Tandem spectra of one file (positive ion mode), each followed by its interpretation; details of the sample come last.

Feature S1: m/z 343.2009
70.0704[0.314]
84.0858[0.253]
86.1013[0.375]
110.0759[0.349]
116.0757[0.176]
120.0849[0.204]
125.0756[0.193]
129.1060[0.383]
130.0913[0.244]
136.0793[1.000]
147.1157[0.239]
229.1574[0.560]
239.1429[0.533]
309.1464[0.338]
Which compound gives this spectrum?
Ion formula probably C15H27N4O5+. This scan alone may not settle the call. Some main peaks are unassigned, so the spectrum may be mixed. It comes off at 159 s.

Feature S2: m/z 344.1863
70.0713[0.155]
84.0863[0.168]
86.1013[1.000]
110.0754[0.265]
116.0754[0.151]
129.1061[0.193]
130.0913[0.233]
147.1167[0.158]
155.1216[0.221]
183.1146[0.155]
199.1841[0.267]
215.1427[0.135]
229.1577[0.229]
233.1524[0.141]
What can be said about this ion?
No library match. No confident formula. Neutral losses: C5H7NO3 to 215.1427. It comes off at 172 s.

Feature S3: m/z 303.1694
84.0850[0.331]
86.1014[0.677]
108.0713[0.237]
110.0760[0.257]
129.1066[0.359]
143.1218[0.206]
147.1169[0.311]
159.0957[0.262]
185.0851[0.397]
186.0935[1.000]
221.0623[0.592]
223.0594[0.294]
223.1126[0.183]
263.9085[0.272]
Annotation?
Ion formula probably C12H23N4O5+. The call may need more than this one scan. Some main peaks are unassigned, so the spectrum may be mixed. It comes off at 103 s.

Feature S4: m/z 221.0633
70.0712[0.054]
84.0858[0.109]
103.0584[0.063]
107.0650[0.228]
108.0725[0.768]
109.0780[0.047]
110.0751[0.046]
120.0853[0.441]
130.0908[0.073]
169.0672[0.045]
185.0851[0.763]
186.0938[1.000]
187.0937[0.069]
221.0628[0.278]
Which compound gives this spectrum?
Ion formula probably C9H15Cl2N2+. Confidence 0.75. It comes off at 137 s.
Assigned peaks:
  185.0851 C9H14ClN2+ (loss of HCl)
  221.0628 C9H15Cl2N2+ (precursor)

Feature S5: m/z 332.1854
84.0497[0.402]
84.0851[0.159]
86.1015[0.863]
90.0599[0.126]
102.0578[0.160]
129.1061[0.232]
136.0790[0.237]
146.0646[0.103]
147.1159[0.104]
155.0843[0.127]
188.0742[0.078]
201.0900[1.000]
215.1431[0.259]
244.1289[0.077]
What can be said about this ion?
Ion formula probably C14H26N3O6+. This scan alone may not settle the call. Some main peaks are unassigned, so the spectrum may be mixed. It comes off at 129 s.

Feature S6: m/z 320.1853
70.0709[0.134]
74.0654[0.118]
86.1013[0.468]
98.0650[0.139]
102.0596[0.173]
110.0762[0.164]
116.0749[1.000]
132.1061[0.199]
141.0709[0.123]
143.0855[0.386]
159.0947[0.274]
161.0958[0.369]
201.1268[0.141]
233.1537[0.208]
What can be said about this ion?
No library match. No confident formula. It comes off at 109 s.

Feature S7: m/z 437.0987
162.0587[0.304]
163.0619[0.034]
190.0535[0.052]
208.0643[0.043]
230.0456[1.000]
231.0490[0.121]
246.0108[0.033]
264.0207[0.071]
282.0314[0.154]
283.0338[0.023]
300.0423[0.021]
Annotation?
Ion formula probably C20H18N2NaO8+. Confidence 0.87. It comes off at 169 s.

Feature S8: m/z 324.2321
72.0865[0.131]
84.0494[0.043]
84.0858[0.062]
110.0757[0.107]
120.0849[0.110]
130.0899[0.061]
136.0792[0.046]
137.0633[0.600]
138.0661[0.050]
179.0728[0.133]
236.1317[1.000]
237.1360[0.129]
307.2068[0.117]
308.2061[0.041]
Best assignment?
Likely formula C17H29N3O3 ([M+H]+, ion C17H30N3O3+). It comes off at 87 s.

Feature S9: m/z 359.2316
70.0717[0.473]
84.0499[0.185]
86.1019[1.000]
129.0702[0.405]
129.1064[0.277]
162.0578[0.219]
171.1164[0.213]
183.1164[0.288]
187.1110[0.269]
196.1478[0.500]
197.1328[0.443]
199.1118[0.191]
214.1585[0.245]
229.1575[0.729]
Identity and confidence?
Likely formula C16H30N4O5 ([M+H]+, ion C16H31N4O5+). This scan alone may not settle the call. Confidence 0.87. It comes off at 173 s.
Assigned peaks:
  129.0702 C10H9+
  171.1164 C13H15+
  183.1164 C14H15+
  199.1118 C14H15O+
  214.1585 C15H20N+
  229.1575 C11H21N2O3+
Structure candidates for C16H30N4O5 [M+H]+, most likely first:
  Ile-Gln-Val, CCC(C)C(N)C(=O)NC(CCC(N)=O)C(=O)NC(C(=O)O)C(C)C: 0.15
  Leu-Gln-Val, CC(C)CC(N)C(=O)NC(CCC(N)=O)C(=O)NC(C(=O)O)C(C)C: 0.07
  none of these: 0.78

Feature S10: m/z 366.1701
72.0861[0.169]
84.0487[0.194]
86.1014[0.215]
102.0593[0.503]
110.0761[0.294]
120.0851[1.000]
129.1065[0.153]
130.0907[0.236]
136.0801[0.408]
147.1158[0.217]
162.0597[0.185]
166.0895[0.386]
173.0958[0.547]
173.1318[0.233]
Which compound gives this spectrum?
Composition C17H24N3O6+; not identified further. Some main peaks are unassigned, so the spectrum may be mixed. It comes off at 171 s.

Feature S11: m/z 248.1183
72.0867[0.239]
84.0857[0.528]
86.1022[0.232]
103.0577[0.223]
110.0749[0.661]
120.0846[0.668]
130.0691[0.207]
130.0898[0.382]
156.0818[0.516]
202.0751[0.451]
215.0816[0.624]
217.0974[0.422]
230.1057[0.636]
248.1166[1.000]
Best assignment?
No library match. No confident formula. Neutral losses: C2H6O to 202.0751, C6H8O6 to 72.0867. It comes off at 160 s.

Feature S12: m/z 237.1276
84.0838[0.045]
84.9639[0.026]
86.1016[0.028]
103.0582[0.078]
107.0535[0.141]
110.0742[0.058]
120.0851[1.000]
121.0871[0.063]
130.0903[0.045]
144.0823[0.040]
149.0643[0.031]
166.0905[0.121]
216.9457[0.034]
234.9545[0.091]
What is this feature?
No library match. Ranked ion formulas (unconfirmed): C9H21N2O3S+ (56% of fragment height). It comes off at 114 s.

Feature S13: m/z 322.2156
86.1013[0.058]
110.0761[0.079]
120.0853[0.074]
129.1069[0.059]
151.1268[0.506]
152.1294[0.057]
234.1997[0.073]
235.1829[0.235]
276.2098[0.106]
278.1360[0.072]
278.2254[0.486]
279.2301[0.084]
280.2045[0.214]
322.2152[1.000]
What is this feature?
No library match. Ranked ion formulas (unconfirmed): C15H33NO4P+ (63% of fragment height). The first would be C15H32NO4P as [M+H]+. Neutral losses: C2H2O to 280.2045, CO2 to 278.2254, CH2O2 to 276.2098. It comes off at 173 s.

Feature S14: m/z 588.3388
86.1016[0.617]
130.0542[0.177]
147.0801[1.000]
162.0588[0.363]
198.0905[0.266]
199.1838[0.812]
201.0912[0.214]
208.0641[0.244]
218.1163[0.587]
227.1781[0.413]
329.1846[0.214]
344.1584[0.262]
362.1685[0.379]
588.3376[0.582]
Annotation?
Likely formula C25H45N7O9 ([M+H]+, ion C25H46N7O9+). This scan alone may not settle the call. Confidence 0.76. It comes off at 172 s.
Assigned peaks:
  208.0641 C11H6N5+
  227.1781 C12H23N2O2+
  344.1584 C13H22N5O6+
  588.3376 C25H46N7O9+ (precursor)

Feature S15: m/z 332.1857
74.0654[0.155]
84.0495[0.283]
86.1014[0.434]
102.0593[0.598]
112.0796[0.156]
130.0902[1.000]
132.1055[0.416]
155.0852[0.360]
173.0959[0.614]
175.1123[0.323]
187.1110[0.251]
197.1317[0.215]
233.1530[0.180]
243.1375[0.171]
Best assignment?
Likely formula C14H25N3O6 ([M+H]+, ion C14H26N3O6+). Some main peaks are unassigned, so the spectrum may be mixed. It comes off at 154 s.

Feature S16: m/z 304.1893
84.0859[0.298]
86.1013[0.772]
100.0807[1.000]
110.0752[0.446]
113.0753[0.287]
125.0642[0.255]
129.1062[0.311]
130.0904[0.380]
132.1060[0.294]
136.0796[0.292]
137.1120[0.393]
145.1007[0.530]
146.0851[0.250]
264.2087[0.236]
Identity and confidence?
Ion formula probably C13H26N3O5+. Some main peaks are unassigned, so the spectrum may be mixed. It comes off at 156 s.

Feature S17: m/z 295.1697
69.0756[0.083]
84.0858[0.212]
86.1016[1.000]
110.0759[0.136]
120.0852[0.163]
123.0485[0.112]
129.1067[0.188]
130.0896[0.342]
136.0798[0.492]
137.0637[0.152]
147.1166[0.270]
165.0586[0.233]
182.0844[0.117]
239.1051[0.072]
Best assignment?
Ion formula probably C15H23N2O4+. This scan alone may not settle the call. Some main peaks are unassigned, so the spectrum may be mixed. It comes off at 153 s.

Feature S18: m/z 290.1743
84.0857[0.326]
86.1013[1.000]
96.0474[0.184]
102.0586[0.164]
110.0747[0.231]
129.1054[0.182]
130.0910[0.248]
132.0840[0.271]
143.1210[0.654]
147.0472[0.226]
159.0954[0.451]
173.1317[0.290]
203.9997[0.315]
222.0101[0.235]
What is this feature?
Ion formula probably C12H24N3O5+. This scan alone may not settle the call. Some main peaks are unassigned, so the spectrum may be mixed. It comes off at 91 s.

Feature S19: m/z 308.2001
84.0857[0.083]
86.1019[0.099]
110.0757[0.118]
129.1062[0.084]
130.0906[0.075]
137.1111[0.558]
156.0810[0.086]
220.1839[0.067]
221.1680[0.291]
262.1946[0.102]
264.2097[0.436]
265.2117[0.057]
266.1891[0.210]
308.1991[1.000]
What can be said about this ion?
Likely formula C16H25N3O3 ([M+H]+, ion C16H26N3O3+). This scan alone may not settle the call. Confidence 0.80. It comes off at 155 s.
Assigned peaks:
  156.0810 C11H10N+
  221.1680 C13H21N2O+ (loss of C3H5NO2)
  262.1946 C15H24N3O+ (loss of CH2O2)
  264.2097 C15H26N3O+ (loss of CO2)
  266.1891 C14H24N3O2+ (loss of C2H2O)
  308.1991 C16H26N3O3+ (precursor)

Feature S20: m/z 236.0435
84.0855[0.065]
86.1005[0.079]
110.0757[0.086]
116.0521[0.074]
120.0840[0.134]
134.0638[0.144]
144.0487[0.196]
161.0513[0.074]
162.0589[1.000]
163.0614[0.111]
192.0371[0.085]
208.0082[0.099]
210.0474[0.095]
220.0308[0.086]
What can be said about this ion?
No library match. Ranked ion formulas (unconfirmed): C8H14NO3S2+ (46% of fragment height). It comes off at 167 s.

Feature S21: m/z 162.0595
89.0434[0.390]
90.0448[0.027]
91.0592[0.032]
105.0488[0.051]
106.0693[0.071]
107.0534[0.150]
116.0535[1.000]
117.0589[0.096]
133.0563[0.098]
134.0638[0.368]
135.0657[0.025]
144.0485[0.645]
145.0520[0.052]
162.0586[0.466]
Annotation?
Ion formula probably C6H12NO2S+. This scan alone may not settle the call. Confidence 0.87. It comes off at 166 s.
Assigned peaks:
  89.0434 C4H9S+ (loss of C2H3NO2)
  106.0693 C4H12NS+ (loss of C2O2)
  107.0534 C4H11OS+ (loss of C2HNO)
  116.0535 C5H10NS+ (loss of CH2O2)
  134.0638 C5H12NOS+ (loss of CO)
  144.0485 C6H10NOS+ (loss of H2O)
  162.0586 C6H12NO2S+ (precursor)

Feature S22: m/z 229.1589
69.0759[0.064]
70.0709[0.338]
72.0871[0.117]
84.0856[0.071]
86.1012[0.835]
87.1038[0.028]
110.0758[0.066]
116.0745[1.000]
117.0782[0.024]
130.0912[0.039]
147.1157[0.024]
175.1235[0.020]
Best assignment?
Ion formula probably C16H21O+. May be an in-source fragment. Some main peaks are unassigned, so the spectrum may be mixed. It comes off at 150 s.

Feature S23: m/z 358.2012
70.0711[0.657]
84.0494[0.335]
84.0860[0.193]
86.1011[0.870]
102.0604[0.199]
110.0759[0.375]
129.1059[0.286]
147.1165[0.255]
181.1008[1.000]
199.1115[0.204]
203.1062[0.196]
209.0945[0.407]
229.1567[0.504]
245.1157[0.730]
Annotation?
Likely formula C16H27N3O6 ([M+H]+, ion C16H28N3O6+). Confidence 0.88. It comes off at 160 s.
Assigned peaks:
  147.1165 C11H15+
  181.1008 C14H13+
  199.1115 C14H15O+
  203.1062 C13H15O2+
  209.0945 C10H13N2O3+
  229.1567 C11H21N2O3+
  245.1157 C10H17N2O5+

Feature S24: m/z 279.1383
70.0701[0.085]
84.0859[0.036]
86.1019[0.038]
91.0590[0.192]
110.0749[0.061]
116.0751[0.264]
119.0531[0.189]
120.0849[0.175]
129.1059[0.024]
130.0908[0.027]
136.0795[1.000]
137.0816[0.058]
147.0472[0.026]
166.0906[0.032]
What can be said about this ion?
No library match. Ranked ion formulas (unconfirmed): C11H23N2O4S+ (65% of fragment height). It comes off at 140 s.

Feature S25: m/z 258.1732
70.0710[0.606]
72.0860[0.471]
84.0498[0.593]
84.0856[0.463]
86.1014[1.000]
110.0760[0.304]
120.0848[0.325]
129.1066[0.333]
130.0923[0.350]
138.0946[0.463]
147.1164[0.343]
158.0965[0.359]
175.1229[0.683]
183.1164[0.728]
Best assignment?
Ion formula probably C13H24NO4+. The call may need more than this one scan. Some main peaks are unassigned, so the spectrum may be mixed. It comes off at 156 s.

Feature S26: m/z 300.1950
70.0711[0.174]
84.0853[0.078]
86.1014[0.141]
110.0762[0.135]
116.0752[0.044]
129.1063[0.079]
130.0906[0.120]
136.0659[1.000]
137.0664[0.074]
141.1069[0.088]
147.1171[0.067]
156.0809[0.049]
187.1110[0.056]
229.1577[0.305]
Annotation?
Ion formula probably C14H26N3O4+. This scan alone may not settle the call. Some main peaks are unassigned, so the spectrum may be mixed. It comes off at 161 s.

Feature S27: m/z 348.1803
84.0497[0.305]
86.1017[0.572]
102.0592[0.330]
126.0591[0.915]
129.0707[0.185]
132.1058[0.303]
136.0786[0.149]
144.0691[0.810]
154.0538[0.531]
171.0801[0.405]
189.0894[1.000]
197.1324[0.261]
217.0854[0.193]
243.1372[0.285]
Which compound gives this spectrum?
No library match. No confident formula. It comes off at 133 s.

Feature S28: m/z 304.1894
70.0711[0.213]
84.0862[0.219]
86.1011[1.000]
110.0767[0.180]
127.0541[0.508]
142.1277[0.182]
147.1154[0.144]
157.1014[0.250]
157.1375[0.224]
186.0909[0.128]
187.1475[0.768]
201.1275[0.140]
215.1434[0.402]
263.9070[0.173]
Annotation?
Ion formula probably C13H26N3O5+. This scan alone may not settle the call. Some main peaks are unassigned, so the spectrum may be mixed. It comes off at 85 s.

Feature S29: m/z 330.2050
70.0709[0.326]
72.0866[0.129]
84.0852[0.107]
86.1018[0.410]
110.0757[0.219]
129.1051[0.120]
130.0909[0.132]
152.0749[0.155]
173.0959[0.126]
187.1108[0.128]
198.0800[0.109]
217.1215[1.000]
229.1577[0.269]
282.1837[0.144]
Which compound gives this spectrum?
Likely formula C15H27N3O5 ([M+H]+, ion C15H28N3O5+). It comes off at 161 s.

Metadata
Organism or sample type: Mus musculus
Mass spectrometer: impact
Time: day 64 post-infection
Health: healthy
Infection phase: post
Treatment: uninfected control
Material: feces
Latitude and longitude as deposited: 32.84 N, 117.26 W
Method: LC-MS C18 positive ESI, maXis Impact
Extract: 50% methanol
